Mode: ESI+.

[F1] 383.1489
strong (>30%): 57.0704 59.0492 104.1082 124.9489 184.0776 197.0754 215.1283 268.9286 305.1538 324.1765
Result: Best ion formula, uncertain: C22H23O6+. Much of the strong signal is not assigned to this ion. RT 1302 s.

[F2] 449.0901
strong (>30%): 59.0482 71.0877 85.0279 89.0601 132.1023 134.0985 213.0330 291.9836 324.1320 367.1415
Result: Low-mass fragments fit 132.1023 C6H14NO2+, 89.0601 C4H9O2+, 85.0279 C4H5O2+, 59.0482 C3H7O+. Often a marker: 89.0601 (polyethylene glycol unit); isomers are possible. RT 1303 s.

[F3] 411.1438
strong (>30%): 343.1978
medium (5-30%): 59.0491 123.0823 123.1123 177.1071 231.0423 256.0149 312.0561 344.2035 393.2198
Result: Low-mass fragments fit 59.0491 C3H7O+. RT 1315 s.

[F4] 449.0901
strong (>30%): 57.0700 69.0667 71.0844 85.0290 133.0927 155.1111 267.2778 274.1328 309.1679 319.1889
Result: Low-mass fragments fit 85.0290 C4H5O2+, 71.0844 C5H11+, 57.0700 C4H9+. RT 1317 s.

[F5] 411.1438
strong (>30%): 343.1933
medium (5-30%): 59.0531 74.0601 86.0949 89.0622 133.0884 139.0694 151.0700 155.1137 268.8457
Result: Low-mass fragments fit 74.0601 C3H8NO+. RT 1318 s.

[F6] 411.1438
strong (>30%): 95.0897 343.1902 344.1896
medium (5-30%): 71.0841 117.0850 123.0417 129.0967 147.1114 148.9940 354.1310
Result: Low-mass fragments fit 147.1114 C6H15N2O2+. RT 1322 s.

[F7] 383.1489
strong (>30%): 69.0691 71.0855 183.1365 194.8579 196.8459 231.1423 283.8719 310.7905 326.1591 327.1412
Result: Best ion formula, uncertain: C22H23O6+. Much of the strong signal is not assigned to this ion. RT 1323 s.

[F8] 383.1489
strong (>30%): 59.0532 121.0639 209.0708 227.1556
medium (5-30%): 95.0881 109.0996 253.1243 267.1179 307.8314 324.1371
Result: No annotation. RT 1327 s.

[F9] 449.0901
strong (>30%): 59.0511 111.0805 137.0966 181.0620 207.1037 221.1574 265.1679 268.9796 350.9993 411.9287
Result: Low-mass fragments fit 137.0966 C9H13O+, 111.0805 C7H11O+. RT 1328 s.

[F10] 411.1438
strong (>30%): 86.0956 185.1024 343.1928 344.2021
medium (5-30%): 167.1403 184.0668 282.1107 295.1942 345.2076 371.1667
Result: Low-mass fragments fit 86.0956 C5H12N+. Often a marker: 86.0956 (leucine or isoleucine immonium); isomers are possible. RT 1329 s.

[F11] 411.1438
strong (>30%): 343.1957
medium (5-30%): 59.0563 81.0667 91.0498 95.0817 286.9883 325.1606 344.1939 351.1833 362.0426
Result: Unknown. RT 1332 s.

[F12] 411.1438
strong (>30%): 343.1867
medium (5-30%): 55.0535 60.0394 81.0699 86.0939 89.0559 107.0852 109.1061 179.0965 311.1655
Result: Low-mass fragments fit 107.0852 C8H11+, 81.0699 C6H9+, 55.0535 C4H7+. RT 1336 s.

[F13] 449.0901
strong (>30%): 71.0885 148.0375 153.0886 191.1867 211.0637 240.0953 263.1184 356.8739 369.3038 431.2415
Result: Not annotated. RT 1338 s.

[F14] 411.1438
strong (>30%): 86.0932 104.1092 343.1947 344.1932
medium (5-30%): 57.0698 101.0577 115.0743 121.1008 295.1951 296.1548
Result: Low-mass fragments fit 121.1008 C9H13+, 57.0698 C4H9+. RT 1339 s.

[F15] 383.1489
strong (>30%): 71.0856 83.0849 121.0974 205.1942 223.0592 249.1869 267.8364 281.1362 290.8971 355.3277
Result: Best ion formula, uncertain: C22H23O6+. Much of the strong signal is not assigned to this ion. RT 1341 s.

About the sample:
Sample origin: Homo sapiens
Instrument: 6520 Quadrupole Time-of-Flight LC/MS
Study design: In vitro metabolism of curcumin by human liver microsomes, analysed by LC-MS to detect curcumin metabolites.
Preparation in this study: Curcumin incubated with human liver microsomes in vitro; analysed by LC-QTOF MS on an Agilent 6520.
Material: human liver microsomes
Treatment: curcumin
Setting: in vitro incubation
Study: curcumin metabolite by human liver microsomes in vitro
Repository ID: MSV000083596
